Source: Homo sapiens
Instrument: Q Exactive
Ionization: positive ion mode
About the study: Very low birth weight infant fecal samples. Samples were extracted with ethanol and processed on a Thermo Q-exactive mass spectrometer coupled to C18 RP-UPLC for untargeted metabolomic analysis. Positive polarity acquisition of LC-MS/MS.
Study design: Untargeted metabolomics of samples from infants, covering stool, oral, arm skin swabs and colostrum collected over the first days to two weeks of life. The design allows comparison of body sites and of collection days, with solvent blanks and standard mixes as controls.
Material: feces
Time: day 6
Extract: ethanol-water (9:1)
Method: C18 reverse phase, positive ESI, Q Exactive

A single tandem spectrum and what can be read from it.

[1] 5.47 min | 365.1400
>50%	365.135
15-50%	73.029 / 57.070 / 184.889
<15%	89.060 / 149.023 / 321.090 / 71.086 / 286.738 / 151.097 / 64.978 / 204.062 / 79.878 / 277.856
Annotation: By mass alone: 89.060 C4H9O2+, 73.029 C3H5O2+, 71.086 C5H11+, 57.070 C4H9+.
